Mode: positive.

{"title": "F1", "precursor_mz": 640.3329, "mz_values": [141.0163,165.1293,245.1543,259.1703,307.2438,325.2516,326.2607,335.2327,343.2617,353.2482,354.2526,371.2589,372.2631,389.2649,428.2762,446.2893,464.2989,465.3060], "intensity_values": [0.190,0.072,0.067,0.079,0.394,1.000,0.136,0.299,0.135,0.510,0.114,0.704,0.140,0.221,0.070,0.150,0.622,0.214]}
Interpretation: C32H50NO12+; most likely C32H49NO12 as [M+H]+. No structure assigned. It comes off at 4.1 min.
Fragment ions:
  m/z 141.0163 C6H5O4+
  m/z 245.1543 C16H21O2+
  m/z 259.1703 C17H23O2+
  m/z 325.2516 C23H33O+
  m/z 335.2327 C24H31O+
  m/z 343.2617 C23H35O2+
  m/z 353.2482 C24H33O2+
  m/z 371.2589 C24H35O3+
  m/z 389.2649 C24H37O4+
  m/z 428.2762 C26H38NO4+
  m/z 446.2893 C26H40NO5+
  m/z 464.2989 C26H42NO6+
  m/z 465.3060 C23H45O9+

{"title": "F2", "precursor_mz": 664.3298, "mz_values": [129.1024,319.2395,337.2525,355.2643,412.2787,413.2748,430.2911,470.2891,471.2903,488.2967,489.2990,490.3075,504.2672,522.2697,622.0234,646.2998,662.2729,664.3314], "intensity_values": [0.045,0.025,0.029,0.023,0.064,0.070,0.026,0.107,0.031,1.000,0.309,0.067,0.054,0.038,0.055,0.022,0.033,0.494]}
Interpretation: [M+Na]+ of C32H51NO12; a weak lead is CC(CCC(=O)NCC(=O)O)C1CCC2C3C(O)CC4CC(OC5OC(C(=O)O)C(O)C(O)C5O)CCC4(C)C3CC(O)C12C or something close to it. Class: Steroids and steroid derivatives. It comes off at 4.4 min.
Fragment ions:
  m/z 413.2748 C19H41O9+
  m/z 488.2967 C26H43NNaO6+
  m/z 490.3075 C26H45NNaO6+
  m/z 664.3314 C32H51NNaO12+ (precursor)
Candidates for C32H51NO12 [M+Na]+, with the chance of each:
  CC(CCC(=O)NCC(=O)O)C1CCC2C3C(O)CC4CC(OC5OC(C(=O)O)C(O)C(O)C5O)CCC4(C)C3CC(O)C12C, p=0.16
  something else, p=0.84

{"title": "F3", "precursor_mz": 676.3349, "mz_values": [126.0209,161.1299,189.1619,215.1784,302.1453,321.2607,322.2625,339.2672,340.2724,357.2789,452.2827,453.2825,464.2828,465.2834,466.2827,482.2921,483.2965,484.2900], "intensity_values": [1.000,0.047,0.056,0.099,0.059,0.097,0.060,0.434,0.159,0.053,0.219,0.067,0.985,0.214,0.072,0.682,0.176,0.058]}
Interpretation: C32H54NO12S+; most likely C32H53NO12S as [M+H]+. No structure assigned. Class: Steroids and steroid derivatives. It comes off at 4.5 min.
Fragment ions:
  m/z 126.0209 C2H8NO3S+
  m/z 189.1619 C14H21+
  m/z 215.1784 C16H23+
  m/z 302.1453 C10H24NO9+
Candidates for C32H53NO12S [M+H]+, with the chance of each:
  CC(CCC(=O)NCCS(=O)(=O)O)C1CCC2C3C(O)CC4CC(OC5OC(C(=O)O)C(O)C(O)C5O)CCC4(C)C3CCC12C (in silico), p=0.04
  CC(CCC(=O)NCCS(=O)(=O)O)C1CCC2C3CC(O)C4CC(OC5OC(C(=O)O)C(O)C(O)C5O)CCC4(C)C3CCC12C, p=0.04
  CC(CCC(=O)NCCS(=O)(=O)O)C1CCC2C3C(OC4OC(C(=O)O)C(O)C(O)C4O)CC4CC(O)CCC4(C)C3CCC12C (in silico), p=0.03
  something else, p=0.89

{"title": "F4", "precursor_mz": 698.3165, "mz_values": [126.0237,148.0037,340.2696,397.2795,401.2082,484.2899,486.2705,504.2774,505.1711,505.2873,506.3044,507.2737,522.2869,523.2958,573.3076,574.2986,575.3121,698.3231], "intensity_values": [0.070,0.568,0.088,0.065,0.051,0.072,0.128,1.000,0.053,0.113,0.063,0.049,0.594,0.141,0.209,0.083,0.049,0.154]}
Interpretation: [M+Na]+ of C32H53NO12S; a weak lead is CC(CCC(=O)NCCS(=O)(=O)O)C1CCC2C3CCC4CC(OC5OC(C(=O)O)C(O)C(O)C5O)CCC4(C)C3CC(O)C12C or something close to it. It comes off at 4.5 min.
Fragment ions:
  m/z 340.2696 C20H38NOS+
  m/z 401.2082 C22H34NaO3S+
  m/z 698.3231 C32H53NNaO12S+ (precursor)
Candidates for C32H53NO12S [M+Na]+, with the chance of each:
  CC(CCC(=O)NCCS(=O)(=O)O)C1CCC2C3CCC4CC(OC5OC(C(=O)O)C(O)C(O)C5O)CCC4(C)C3CC(O)C12C, p=0.12
  CC(CCC(=O)NCCS(=O)(=O)O)C1CCC2C3C(O)CC4CC(OC5OC(C(=O)O)C(O)C(O)C5O)CCC4(C)C3CCC12C (in silico), p=0.09
  CC(CCC(=O)NCCS(=O)(=O)O)C1CCC2C3CC(O)C4CC(OC5OC(C(=O)O)C(O)C(O)C5O)CCC4(C)C3CCC12C, p=0.05
  something else, p=0.74

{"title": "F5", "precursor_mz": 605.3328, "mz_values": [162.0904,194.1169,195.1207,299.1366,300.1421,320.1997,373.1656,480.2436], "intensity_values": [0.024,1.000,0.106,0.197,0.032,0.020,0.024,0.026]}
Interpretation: Composition C34H45N4O6+; not identified further. This scan alone may not settle the call. It comes off at 5.8 min.
Fragment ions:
  m/z 194.1169 C11H16NO2+

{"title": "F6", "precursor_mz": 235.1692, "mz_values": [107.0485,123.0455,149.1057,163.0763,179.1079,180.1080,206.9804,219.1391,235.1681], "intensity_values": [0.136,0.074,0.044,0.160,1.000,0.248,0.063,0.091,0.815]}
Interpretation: [M+H]+ of C15H22O2, probably 3,5-Ditert-butyl-4-hydroxybenzaldehyde, CC(C)(C)c1cc(C=O)cc(C(C)(C)C)c1O. It comes off at 6.4 min.
Fragment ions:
  m/z 107.0485 C7H7O+
  m/z 123.0455 C7H7O2+
  m/z 163.0763 C10H11O2+ (loss of C5H12)
  m/z 179.1079 C11H15O2+ (loss of C4H8)
  m/z 219.1391 C14H19O2+ (loss of CH4)
  m/z 235.1681 C15H23O2+ (precursor)
Candidates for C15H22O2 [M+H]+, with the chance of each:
  3,5-Ditert-butyl-4-hydroxybenzaldehyde, CC(C)(C)c1cc(C=O)cc(C(C)(C)C)c1O, p=0.89
  3,5-Di-tert-butylsalicylaldehyde, CC(C)(C)c1cc(C=O)c(O)c(C(C)(C)C)c1, p=0.05
  something else, p=0.06

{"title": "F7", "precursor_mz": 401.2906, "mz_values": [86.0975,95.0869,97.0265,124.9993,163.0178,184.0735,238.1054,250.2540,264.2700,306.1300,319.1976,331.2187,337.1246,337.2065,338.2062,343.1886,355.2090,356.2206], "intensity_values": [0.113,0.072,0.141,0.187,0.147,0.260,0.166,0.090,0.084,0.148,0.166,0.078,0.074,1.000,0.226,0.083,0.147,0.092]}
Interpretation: Fragments with one fitting formula: 95.0869 C7H11+, 86.0975 C5H12N+. No formula scored well. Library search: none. It comes off at 7.0 min.

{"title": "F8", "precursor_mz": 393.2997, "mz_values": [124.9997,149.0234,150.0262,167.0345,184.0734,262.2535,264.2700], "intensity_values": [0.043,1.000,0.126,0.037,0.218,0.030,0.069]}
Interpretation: C22H42NaO4+; most likely C22H42O4 as [M+Na]+. No structure assigned. It comes off at 9.0 min.

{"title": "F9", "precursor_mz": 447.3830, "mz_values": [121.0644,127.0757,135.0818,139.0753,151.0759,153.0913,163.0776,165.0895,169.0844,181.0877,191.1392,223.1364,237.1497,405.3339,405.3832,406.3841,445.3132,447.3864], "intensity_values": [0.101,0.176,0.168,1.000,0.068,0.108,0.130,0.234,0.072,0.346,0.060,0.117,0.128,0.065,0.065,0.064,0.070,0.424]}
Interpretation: C29H51O3+; most likely C29H50O3 as [M+H]+. No structure assigned. It comes off at 9.5 min.
Fragment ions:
  m/z 121.0644 C8H9O+
  m/z 127.0757 C7H11O2+
  m/z 135.0818 C9H11O+
  m/z 139.0753 C8H11O2+
  m/z 151.0759 C9H11O2+
  m/z 153.0913 C9H13O2+
  m/z 165.0895 C10H13O2+
  m/z 169.0844 C9H13O3+
  m/z 237.1497 C14H21O3+
  m/z 405.3339 C26H45O3+ (loss of C3H6)
  m/z 447.3864 C29H51O3+ (precursor)
Candidates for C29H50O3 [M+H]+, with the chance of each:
  CC1=C(C)C(=O)C2(CCC(C)CCCC(C)CCCC(C)CCCC(C)C)OC2(C)C1=O, p=0.18
  CC1=C(C)C2=C(CCC(C)(CCCC(C)CCCC(C)CCCC(C)C)O2)C(C)(O)C1=O, p=0.12
  CC1=C(C)C(C)(O)C(=O)C2=C1OC(C)(CCCC(C)CCCC(C)CCCC(C)C)CC2, p=0.07
  something else, p=0.63

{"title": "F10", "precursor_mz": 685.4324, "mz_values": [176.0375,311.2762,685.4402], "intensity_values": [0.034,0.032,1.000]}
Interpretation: [M+Na]+ of C42H63O4P, probably Tris(2,4-di-tert-butylphenyl)phosphate, CC(C)(C)c1ccc(OP(=O)(Oc2ccc(C(C)(C)C)cc2C(C)(C)C)Oc2ccc(C(C)(C)C)cc2C(C)(C)C)c(C(C)(C)C)c1. This ion alone may not settle the call. It comes off at 10.6 min.
Fragment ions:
  m/z 311.2762 C23H35+
  m/z 685.4402 C42H63NaO4P+ (precursor)

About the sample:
Species: Homo sapiens
MS platform: maXis
Run details: material: plasma
Title: S aureus infection biomarkers
